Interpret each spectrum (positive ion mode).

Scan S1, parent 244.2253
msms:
  121.100: 30  # C9H13+ loss of C5H17NO2
  125.095: 11  # C8H13O+ loss of C6H17NO
  128.106: 14  # C7H14NO+ loss of C7H16O
  135.115: 27
  149.131: 18  # C11H17+ loss of C3H13NO2
  161.095: 12
  163.146: 11  # C12H19+ loss of C2H11NO2
  180.173: 12  # C12H22N+ loss of C2H8O2
  184.204: 13  # C12H26N+ loss of C2H4O2
  191.177: 37  # C14H23+ loss of 2 H2O + NH3
  203.104: 18
  208.116: 12
  209.188: 10  # C14H25O+ loss of H2O + NH3
  224.128: 32
  226.178: 48
  226.214: 35  # C14H28NO+ loss of H2O
  227.082: 10
  244.225: 100  # precursor
Assignment: Ion formula probably C14H30NO2+. Observed at 9.5 min.

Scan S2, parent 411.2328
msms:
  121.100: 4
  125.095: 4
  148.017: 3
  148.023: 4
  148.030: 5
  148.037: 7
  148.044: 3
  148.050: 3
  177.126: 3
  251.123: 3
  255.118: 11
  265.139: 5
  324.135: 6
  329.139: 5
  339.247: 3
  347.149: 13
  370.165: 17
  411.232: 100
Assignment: Small ions: 125.095 C8H13O+, 121.100 C9H13+. Observed at 9.5 min.

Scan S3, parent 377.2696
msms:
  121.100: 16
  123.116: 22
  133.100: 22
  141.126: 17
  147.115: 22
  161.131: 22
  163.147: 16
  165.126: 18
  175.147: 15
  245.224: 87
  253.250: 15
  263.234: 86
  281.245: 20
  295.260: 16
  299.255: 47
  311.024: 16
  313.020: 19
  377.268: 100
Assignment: Candidate ion formulas, none certain: C20H41O4S+ (91% of fragment height). If right, neutral C20H40O4S, [M+H]+. Assuming C20H41O4S+: peaks explained: 299.255 C18H35O3+, 295.260 C19H35O2+, 281.245 C18H33O2+, 263.234 C18H31O+, 253.250 C17H33O+, 245.224 C18H29+, 175.147 C13H19+, 165.126 C11H17O+, 163.147 C12H19+, 161.131 C12H17+, 147.115 C11H15+, 141.126 C9H17O+, 133.100 C10H13+, 123.116 C9H15+, 121.100 C9H13+. Observed at 9.5 min.

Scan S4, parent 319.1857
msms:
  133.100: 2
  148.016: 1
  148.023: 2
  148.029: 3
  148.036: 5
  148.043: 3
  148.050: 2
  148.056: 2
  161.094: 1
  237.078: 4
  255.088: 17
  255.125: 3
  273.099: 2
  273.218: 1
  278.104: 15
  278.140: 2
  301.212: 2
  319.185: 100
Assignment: Ion formula C17H28NaO4+; adduct and structure open. Another ion of the same compound would help confirm this. Observed at 9.3 min.

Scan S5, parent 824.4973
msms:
  152.106: 4  # C9H14NO+
  153.090: 4  # C9H13O2+
  170.116: 43  # C9H16NO2+
  244.152: 17  # C12H22NO4+
  313.271: 42  # C19H37O3+
  482.380: 100  # C28H52NO5+
Assignment: C40H74NO16+; most likely C40H73NO16 as [M+H]+. No structure assigned. Observed at 9.7 min.

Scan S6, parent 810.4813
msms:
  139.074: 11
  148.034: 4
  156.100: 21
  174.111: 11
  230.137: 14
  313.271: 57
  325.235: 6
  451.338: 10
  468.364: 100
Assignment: Small ions: 174.111 C8H16NO3+, 156.100 C8H14NO2+, 139.074 C8H11O2+. Observed at 9.6 min.

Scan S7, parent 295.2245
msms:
  121.100: 8  # C9H13+ loss of C9H18O3
  123.116: 15  # C9H15+ loss of C9H16O3
  133.100: 19  # C10H13+ loss of C8H18O3
  135.116: 12  # C10H15+ loss of C8H16O3
  137.095: 31  # C9H13O+ loss of C9H18O2
  141.126: 14  # C9H17O+ loss of C9H14O2
  147.115: 13  # C11H15+ loss of C7H16O3
  149.131: 9  # C11H17+ loss of C7H14O3
  151.110: 31  # C10H15O+ loss of C8H16O2
  161.131: 16  # C12H17+ loss of C6H14O3
  179.141: 9  # C12H19O+ loss of C6H12O2
  193.157: 22  # C13H21O+ loss of C5H10O2
  231.209: 11  # C17H27+ loss of CH2O2 + H2O
  241.193: 9  # C18H25+ loss of 3 H2O
  249.219: 21  # C17H29O+ loss of CH2O2
  259.203: 11  # C18H27O+ loss of 2 H2O
  277.214: 100  # C18H29O2+ loss of H2O
  295.224: 23  # precursor
Assignment: A weak lead: FA 18:3;O, C18H30O3, [M+H]+. Observed at 9.8 min.

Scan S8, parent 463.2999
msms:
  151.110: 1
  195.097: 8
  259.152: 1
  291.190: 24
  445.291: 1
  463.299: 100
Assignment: Candidate ion formulas, none certain: C25H44NaO6+ (71% of fragment height). Small ions: 151.110 C10H15O+. Observed at 9.8 min.

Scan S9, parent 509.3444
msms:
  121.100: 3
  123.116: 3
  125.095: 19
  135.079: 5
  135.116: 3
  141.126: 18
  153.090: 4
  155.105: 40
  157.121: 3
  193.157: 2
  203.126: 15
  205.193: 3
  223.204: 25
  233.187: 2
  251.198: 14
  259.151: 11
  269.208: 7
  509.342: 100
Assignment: Candidate ion formulas, none certain: C29H49O7+ (98% of fragment height). If right, neutral C29H48O7, [M+H]+. Assuming C29H49O7+: main product ions: 269.208 C16H29O3+, 259.151 C13H23O5+, 251.198 C16H27O2+, 233.187 C16H25O+, 223.204 C15H27O+, 205.193 C15H25+, 203.126 C10H19O4+, 193.157 C13H21O+, 157.121 C9H17O2+, 155.105 C9H15O2+, 153.090 C9H13O2+, 141.126 C9H17O+, 135.116 C10H15+, 135.079 C9H11O+, 125.095 C8H13O+, 123.116 C9H15+, 121.100 C9H13+. Observed at 9.5 min.

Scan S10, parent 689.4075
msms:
  125.095: 21  # C8H13O+
  141.126: 4  # C9H17O+
  155.105: 14  # C9H15O2+
  189.111: 5  # C9H17O4+
  203.126: 12  # C10H19O4+
  205.193: 6  # C15H25+
  223.204: 10  # C15H27O+
  227.126: 15  # C12H19O4+
  233.188: 6  # C16H25O+
  251.198: 26  # C16H27O2+
  259.152: 42  # C13H23O5+
  325.234: 44  # C19H33O4+
  495.327: 9  # C28H47O7+ loss of C7H14O6
  509.343: 100  # C29H49O7+ loss of C6H12O6
Assignment: C35H61O13+; most likely C35H60O13 as [M+H]+. No structure assigned. Another ion of the same compound would help confirm this. Observed at 9.5 min.

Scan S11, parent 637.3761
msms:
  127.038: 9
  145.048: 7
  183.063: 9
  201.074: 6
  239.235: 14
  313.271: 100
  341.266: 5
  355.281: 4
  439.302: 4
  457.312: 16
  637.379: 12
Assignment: Candidate ion formulas, none certain: C31H57O13+ (96% of fragment height). Losses from the precursor: C6H12O6 to 457.312. Small ions: 145.048 C6H9O4+, 127.038 C6H7O3+. Observed at 9.6 min.

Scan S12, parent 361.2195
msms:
  129.017: 100  # C5H5O4+
  139.001: 6
  157.012: 11  # C6H5O5+
  185.079: 78  # C9H13O4+ loss of C9H20O3
  259.152: 5  # C13H23O5+ loss of C5H10O2
Assignment: [M+H]+ of C18H32O7, probably Tributyl citrate, CCCCOC(=O)CC(O)(CC(=O)OCCCC)C(=O)OCCCC. Class: Carboxylic acids and derivatives. Observed at 9.8 min.
Chance of each structure for C18H32O7 [M+H]+: Tributyl citrate, CCCCOC(=O)CC(O)(CC(=O)OCCCC)C(=O)OCCCC: 0.82; tris(2-methylpropyl) 2-hydroxypropane-1,2,3-tricarboxylate, CC(C)COC(=O)CC(O)(CC(=O)OCC(C)C)C(=O)OCC(C)C: 0.05; other: 0.13

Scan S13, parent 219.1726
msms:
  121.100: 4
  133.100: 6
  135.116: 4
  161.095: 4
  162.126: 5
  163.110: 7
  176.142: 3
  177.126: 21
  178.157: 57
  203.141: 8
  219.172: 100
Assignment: C15H23O+; most likely C15H22O as [M+H]+. No structure assigned. Observed at 9.8 min.

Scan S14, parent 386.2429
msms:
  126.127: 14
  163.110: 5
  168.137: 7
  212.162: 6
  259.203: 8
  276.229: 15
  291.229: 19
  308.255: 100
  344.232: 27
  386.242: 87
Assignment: Candidate ion formulas, none certain: C20H37NO4P+ (93% of fragment height). Losses from the precursor: C2H2O to 344.232. Small ions: 168.137 C10H18NO+, 126.127 C8H16N+. Observed at 9.8 min.

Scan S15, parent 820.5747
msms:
  142.122: 4  # C8H16NO+
  148.031: 3
  148.038: 4  # C8H6NO2+
  160.132: 5  # C8H18NO2+
  173.115: 3  # C9H17O3+
  229.141: 19  # C12H21O4+
  267.157: 5  # C15H23O4+
  313.271: 48  # C19H37O3+
  314.274: 5
  467.369: 19  # C28H51O5+
  505.385: 4
  598.500: 5  # C35H68NO6+
  605.474: 9
  640.512: 5
  658.520: 22  # C37H72NO8+ loss of C6H10O5
  767.525: 6  # C43H75O11+ loss of 2 H2O + NH3
  802.563: 14
  820.573: 100  # precursor
Assignment: A weak lead: Hex2Cer 31:1;O2, C43H81NO13, [M+H]+. Observed at 9.4 min.

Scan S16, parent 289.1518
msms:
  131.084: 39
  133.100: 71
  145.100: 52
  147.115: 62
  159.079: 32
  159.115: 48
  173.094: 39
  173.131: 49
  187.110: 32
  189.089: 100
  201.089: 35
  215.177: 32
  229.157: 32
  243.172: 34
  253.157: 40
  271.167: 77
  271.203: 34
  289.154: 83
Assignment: Small ions: 173.131 C13H17+, 159.115 C12H15+, 159.079 C11H11O+, 147.115 C11H15+, 145.100 C11H13+, 133.100 C10H13+, 131.084 C10H11+. Observed at 9.4 min.

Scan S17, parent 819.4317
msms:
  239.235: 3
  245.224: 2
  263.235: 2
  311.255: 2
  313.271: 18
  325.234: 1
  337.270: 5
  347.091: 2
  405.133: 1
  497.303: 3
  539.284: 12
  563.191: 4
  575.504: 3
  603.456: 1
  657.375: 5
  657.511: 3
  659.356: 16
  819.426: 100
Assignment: Unknown. Observed at 9.7 min.

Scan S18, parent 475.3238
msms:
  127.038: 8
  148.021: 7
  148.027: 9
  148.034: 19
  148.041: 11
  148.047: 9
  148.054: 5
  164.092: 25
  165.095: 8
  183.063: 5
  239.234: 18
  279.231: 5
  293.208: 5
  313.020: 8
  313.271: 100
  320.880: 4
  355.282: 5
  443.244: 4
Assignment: Losses from the precursor: C6H10O5 to 313.271. Small ions: 164.092 C7H10N5+, 127.038 C6H7O3+. Observed at 9.6 min.

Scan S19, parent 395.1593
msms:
  130.085: 13
  142.121: 12
  145.121: 65  # C8H17O2+
  251.044: 100  # C12H12O4P+ loss of C8H16O2
  277.059: 12  # C14H14O4P+ loss of C6H14O2
  395.156: 19  # precursor
Assignment: C20H28O6P+; most likely C20H27O6P as [M+H]+. No structure assigned. Observed at 9.4 min.
Chance of each structure for C20H27O6P [M+H]+: CCCCOCCOCCOP(=O)(Oc1ccccc1)Oc1ccccc1 (in silico): 0.19; other: 0.81

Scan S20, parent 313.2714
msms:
  121.100: 6  # C9H13+ loss of C10H24O3
  123.116: 8  # C9H15+ loss of C10H22O3
  133.100: 20  # C10H13+ loss of C9H24O3
  135.116: 5  # C10H15+ loss of C9H22O3
  137.095: 6  # C9H13O+ loss of C10H24O2
  137.131: 5  # C10H17+ loss of C9H20O3
  147.115: 8  # C11H15+ loss of C8H22O3
  149.022: 40
  149.131: 5  # C11H17+ loss of C8H20O3
  151.110: 7  # C10H15O+ loss of C9H22O2
  155.142: 6  # C10H19O+ loss of C9H18O2
  161.131: 7  # C12H17+ loss of C7H20O3
  239.235: 4  # C16H31O+ loss of C3H6O2
  245.224: 8  # C18H29+ loss of CH8O3
  263.198: 5
  263.234: 6  # C18H31O+ loss of CH6O2
  277.214: 6
  313.271: 100  # precursor
Assignment: Ion formula probably C19H37O3+. Observed at 9.8 min.

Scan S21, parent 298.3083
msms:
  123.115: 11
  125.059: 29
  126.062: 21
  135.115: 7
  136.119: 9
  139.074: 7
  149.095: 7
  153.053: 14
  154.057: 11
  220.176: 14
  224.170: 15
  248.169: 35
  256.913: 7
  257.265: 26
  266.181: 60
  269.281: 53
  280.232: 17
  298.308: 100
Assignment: Ion formula probably C19H40NO+. Much of the strong signal is not assigned to this ion. Observed at 9.4 min.

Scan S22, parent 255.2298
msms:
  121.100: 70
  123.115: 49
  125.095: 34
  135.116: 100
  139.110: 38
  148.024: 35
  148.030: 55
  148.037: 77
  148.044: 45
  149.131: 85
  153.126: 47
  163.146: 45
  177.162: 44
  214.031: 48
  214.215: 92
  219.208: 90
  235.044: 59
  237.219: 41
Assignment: Ion formula C16H31O2+; adduct and structure open. Observed at 9.8 min.

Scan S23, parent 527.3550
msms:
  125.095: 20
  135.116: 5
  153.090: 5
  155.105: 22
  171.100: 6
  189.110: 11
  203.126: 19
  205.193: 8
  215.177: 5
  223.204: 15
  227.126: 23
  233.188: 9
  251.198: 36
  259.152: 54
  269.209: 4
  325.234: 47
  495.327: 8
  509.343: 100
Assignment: Candidate ion formulas, none certain: C29H51O8+ (100% of fragment height). If right, neutral C29H50O8, [M+H]+. Assuming C29H51O8+: peaks explained: 509.343 C29H49O7+, 495.327 C28H47O7+, 325.234 C19H33O4+, 269.209 C16H29O3+, 259.152 C13H23O5+, 251.198 C16H27O2+, 233.188 C16H25O+, 227.126 C12H19O4+, 223.204 C15H27O+, 215.177 C16H23+, 205.193 C15H25+, 203.126 C10H19O4+, 189.110 C9H17O4+, 171.100 C9H15O3+, 155.105 C9H15O2+, 153.090 C9H13O2+, 135.116 C10H15+, 125.095 C8H13O+. Losses from the precursor: H2O to 509.343. Observed at 9.5 min.

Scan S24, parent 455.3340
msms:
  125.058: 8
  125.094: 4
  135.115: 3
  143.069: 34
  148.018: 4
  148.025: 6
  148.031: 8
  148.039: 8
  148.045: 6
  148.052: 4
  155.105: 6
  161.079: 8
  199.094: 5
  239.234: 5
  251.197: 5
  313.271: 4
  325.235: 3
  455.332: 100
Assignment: Candidate ion formulas, none certain: C26H47O6+ (51% of fragment height). Small ions: 161.079 C7H13O4+, 155.105 C9H15O2+, 143.069 C7H11O3+, 135.115 C10H15+, 125.094 C8H13O+. Observed at 9.7 min.

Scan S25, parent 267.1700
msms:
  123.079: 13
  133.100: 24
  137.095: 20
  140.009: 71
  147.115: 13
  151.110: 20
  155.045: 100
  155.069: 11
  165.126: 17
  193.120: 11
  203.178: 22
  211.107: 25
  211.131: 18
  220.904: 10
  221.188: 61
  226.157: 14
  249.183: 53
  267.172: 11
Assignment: Ion formula probably C12H28O4P+. The call may need more than this one scan. Observed at 9.4 min.

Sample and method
Acquired on: Orbitrap Fusion
Preparation in this study: Positive mode LC-MS/MS on an Orbitrap Fusion; MS2 acquisition.
Method: positive mode, MS2, Orbitrap Fusion
Study: DOM Interlab-LCMS 2021 - lab20
Tags: Marine DOM, algal extracts, interlab study
